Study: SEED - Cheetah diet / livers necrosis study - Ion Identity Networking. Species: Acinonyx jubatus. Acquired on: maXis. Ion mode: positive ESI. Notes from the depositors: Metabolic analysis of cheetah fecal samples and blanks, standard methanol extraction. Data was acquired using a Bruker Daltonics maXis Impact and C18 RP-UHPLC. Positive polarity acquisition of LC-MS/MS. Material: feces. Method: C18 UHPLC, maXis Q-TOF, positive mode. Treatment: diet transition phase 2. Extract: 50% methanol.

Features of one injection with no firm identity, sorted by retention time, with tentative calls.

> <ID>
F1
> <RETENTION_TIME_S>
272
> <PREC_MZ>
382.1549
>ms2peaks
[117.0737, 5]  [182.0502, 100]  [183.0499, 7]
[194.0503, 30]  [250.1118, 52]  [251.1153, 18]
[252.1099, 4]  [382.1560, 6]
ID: Fragment formulas: 252.1099 C10H14N5O3+, 250.1118 C10H20NO4S+, 194.0503 C7H8N5S+, 182.0502 C6H8N5S+, 117.0737 C6H13S+. Likely CSc1nc(NCC=C(C)C)c2ncn(C3OC(CO)C(O)C3O)c2n1 (C16H23N5O4S, [M+H]+). Class: Purine nucleosides. Estimated probability 0.74.
Structure candidates for C16H23N5O4S [M+H]+, most likely first: 0.74 CSc1nc(NCC=C(C)C)c2ncn(C3OC(CO)C(O)C3O)c2n1; 0.26 something else

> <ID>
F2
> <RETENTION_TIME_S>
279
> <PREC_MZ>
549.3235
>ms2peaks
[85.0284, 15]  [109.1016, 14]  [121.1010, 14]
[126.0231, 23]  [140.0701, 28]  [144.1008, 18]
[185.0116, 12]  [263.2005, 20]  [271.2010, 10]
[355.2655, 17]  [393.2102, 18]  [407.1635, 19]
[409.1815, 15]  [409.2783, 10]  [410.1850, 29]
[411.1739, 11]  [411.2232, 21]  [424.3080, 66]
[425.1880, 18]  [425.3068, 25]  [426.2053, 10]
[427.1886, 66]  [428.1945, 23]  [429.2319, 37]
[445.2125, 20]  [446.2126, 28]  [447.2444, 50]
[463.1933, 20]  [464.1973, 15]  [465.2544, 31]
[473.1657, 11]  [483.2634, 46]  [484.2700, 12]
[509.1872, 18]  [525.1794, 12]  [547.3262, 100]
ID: By mass alone: 121.1010 C9H13+, 109.1016 C8H13+, 85.0284 C4H5O2+. Formula: undetermined. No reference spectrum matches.

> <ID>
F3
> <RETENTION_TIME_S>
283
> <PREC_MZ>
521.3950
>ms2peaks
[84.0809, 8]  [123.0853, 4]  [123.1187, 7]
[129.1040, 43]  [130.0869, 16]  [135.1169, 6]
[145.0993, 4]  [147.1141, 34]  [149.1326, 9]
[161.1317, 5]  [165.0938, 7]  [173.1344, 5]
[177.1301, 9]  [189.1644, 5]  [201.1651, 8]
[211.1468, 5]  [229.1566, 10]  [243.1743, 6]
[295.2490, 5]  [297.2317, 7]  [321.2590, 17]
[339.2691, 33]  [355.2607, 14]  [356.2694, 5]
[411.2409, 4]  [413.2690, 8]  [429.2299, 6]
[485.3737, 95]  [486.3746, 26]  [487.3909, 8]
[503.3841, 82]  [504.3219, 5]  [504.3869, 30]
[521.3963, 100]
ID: Fragment formulas: 485.3737 C30H49N2O3+, 147.1141 C6H15N2O2+. Lys-DCA, CC(CCC(=O)NC(CCCCN)C(=O)O)C1CCC2C3CCC4CC(O)CCC4(C)C3CC(O)C12C or a close isomer (C30H52N2O5, [M+H]+).

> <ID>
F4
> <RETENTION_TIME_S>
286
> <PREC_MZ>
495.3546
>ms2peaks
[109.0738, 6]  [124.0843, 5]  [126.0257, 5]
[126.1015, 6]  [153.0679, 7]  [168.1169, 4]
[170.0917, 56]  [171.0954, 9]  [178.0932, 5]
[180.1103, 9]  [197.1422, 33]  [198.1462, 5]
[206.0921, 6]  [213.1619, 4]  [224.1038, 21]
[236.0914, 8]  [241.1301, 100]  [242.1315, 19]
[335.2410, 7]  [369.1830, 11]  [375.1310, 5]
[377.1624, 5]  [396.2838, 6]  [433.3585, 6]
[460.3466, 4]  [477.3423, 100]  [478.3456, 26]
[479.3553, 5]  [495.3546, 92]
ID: Ion formula probably C26H47N4O5+. This scan alone may not settle the call.

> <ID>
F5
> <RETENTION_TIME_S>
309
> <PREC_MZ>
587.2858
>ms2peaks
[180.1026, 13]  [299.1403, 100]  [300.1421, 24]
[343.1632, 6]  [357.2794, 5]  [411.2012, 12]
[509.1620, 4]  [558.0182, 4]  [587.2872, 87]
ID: Ion formula probably C33H39N4O6+. This scan alone may not settle the call. Estimated probability 0.67.
Structure candidates for C33H38N4O6 [M+H]+, most likely first: 0.27 C=CC1=C(C)C(=O)NC1=Cc1[nH]c(Cc2[nH]c(CC3=NC(=O)C(CC)=C3C)c(C)c2CCC(=O)O)c(CCC(=O)O)c1C; 0.73 something else

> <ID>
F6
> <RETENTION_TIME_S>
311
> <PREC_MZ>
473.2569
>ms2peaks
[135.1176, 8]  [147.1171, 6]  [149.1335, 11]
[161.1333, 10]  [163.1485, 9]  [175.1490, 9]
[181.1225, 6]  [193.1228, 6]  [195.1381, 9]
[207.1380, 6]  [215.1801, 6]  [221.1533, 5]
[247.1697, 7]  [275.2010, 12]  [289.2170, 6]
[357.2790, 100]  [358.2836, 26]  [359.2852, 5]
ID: Composition C24H41O7S+; not identified further.

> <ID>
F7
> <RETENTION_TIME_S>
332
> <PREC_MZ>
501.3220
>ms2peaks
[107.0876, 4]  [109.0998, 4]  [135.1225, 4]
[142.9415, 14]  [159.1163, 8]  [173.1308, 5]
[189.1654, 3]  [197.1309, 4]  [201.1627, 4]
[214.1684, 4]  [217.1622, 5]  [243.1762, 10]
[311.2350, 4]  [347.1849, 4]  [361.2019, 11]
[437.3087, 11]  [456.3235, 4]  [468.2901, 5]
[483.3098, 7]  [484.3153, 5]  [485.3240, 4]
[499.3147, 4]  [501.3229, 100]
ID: Mass differences fit CH2O2 + H2O to 437.3087. Ion formula probably C30H45O6+.

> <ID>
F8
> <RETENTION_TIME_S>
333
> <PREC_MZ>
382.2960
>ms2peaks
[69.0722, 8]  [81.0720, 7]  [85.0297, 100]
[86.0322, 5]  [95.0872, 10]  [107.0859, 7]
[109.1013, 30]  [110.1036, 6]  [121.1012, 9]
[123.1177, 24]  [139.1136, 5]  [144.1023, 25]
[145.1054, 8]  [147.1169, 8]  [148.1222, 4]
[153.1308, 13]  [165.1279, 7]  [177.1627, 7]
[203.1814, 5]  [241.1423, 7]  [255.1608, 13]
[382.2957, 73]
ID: Ion formula probably C22H40NO4+. This scan alone may not settle the call. Estimated probability 0.78.

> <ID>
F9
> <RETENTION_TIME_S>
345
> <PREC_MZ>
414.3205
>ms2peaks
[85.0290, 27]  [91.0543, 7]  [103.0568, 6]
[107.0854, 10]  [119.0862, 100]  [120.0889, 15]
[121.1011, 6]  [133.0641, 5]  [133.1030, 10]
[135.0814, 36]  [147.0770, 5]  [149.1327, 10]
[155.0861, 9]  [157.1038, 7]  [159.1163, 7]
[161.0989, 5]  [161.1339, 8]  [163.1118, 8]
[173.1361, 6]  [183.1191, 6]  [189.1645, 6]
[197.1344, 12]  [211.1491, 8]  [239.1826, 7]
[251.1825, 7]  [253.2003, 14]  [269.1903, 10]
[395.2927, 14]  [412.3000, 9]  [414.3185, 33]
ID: Composition C23H44NO5+; not identified further. This scan alone may not settle the call. Estimated probability 0.91.

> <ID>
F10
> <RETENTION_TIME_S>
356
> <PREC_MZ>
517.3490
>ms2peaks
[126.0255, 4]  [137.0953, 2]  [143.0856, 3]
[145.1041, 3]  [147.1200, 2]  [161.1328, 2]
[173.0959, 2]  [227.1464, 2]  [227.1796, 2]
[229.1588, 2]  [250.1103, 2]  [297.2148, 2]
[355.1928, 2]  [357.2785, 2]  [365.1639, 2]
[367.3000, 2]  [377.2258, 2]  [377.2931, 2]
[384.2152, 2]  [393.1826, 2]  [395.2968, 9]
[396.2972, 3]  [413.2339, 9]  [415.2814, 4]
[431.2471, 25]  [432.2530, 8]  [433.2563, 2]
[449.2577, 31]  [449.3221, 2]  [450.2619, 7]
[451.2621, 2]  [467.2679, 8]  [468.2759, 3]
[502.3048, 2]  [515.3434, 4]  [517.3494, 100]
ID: Fragments: 395.2968 C27H39O2+, 377.2931 C20H41O6+, 173.0959 C12H13O+, 143.0856 C11H11+. Ion formula probably C29H50NaO6+.

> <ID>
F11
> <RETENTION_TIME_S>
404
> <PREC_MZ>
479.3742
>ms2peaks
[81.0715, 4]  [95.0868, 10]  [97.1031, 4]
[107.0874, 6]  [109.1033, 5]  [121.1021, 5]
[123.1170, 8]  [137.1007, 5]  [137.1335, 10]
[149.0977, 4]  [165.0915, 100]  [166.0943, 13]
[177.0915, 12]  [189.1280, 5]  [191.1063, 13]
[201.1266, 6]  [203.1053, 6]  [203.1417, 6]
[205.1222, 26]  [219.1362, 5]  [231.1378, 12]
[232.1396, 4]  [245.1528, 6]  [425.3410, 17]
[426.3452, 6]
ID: Tentatively Cc1c(C)c2c(c(C)c1O)CCC(C)(CCCC(C)CCCC(C)(O)CCC(O)C(C)(C)O)O2 or a related isomer (C29H50O5, [M+H]+). Class: Prenol lipids. This scan alone may not settle the call. Estimated probability 0.52.
Structure candidates for C29H50O5 [M+H]+, most likely first: 0.41 Cc1c(C)c2c(c(C)c1O)CCC(C)(CCCC(C)CCCC(C)(O)CCC(O)C(C)(C)O)O2; 0.08 Cc1c(C)c2c(c(C)c1O)CCC(C)(CCCC(CO)CCCC(CO)CCCC(C)CO)O2; 0.06 CCC(O)C(O)CCC(C)(O)CCCC(C)CCCC1(C)CCc2c(C)c(O)c(C)c(C)c2O1; 0.45 something else

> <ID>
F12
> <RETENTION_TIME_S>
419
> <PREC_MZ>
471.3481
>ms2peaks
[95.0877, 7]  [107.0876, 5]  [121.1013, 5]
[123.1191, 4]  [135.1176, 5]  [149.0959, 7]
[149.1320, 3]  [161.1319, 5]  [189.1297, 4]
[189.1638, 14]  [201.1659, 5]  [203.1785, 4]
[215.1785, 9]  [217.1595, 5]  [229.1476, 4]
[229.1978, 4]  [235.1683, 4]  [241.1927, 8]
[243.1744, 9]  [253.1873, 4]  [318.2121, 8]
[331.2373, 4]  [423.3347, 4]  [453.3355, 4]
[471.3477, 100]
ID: Composition C30H47O4+; not identified further.

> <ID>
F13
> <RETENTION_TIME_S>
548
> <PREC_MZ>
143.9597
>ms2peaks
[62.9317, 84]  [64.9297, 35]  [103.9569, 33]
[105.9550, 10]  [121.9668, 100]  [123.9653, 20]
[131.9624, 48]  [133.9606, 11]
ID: Reads as inorganic or metal-containing ion. Estimated probability 0.80.

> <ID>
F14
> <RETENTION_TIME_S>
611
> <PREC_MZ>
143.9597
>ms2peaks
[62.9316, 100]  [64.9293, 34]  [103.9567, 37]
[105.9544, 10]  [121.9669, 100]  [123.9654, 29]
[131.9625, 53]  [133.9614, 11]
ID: Reads as inorganic or metal-containing ion. Estimated probability 0.80.

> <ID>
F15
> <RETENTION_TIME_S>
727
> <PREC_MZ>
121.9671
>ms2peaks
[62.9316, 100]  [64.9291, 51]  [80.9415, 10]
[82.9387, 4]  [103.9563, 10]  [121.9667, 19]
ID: Reads as inorganic or metal-containing ion. This scan alone may not settle the call. Estimated probability 0.59.
